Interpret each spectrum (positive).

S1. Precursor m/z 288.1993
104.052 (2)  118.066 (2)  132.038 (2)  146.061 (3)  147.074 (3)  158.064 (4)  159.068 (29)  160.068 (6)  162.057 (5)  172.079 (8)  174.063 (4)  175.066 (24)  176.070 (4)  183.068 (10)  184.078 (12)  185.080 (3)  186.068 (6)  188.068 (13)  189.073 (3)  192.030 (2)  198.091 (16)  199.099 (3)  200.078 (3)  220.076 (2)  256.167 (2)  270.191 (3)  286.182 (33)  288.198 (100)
The ion is C18H26NO2+. Observed at 241 s.

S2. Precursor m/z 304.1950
146.059 (9)[C9H8NO+]  147.062 (5)  148.077 (5)[C9H10NO+]  159.076 (7)  162.059 (8)  174.058 (16)  175.063 (45)  176.069 (10)[C10H10NO2+]  178.047 (5)  183.057 (4)  184.078 (8)  186.058 (12)  187.054 (5)  188.075 (19)  189.073 (4)  198.095 (8)  201.082 (4)  202.083 (9)  212.113 (6)  214.084 (7)  230.126 (4)  257.137 (5)  261.149 (6)[C16H21O3+ (loss of C2H5N)]  269.162 (6)  286.181 (100)[C18H24NO2+ (loss of H2O)]  287.190 (26)  302.173 (10)  304.196 (18)
Tentative composition C18H26NO3+. Observed at 241 s.

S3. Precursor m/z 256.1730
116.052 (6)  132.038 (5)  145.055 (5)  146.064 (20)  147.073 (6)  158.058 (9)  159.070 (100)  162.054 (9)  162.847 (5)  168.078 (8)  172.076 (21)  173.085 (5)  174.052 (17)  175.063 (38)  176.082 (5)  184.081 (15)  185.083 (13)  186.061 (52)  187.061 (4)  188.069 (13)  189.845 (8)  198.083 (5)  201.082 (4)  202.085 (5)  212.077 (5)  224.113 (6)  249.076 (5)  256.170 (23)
Tentative composition C17H22NO+. A better scan would help confirm this. Much of the strong signal is not assigned to this ion. Observed at 241 s.

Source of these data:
Sample origin: Pseudomonas aeruginosa
MS platform: microTOF LC
Preparation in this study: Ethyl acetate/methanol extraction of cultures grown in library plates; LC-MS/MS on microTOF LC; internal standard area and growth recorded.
Extract: ethyl acetate/methanol
Strain: PA14
Genotype: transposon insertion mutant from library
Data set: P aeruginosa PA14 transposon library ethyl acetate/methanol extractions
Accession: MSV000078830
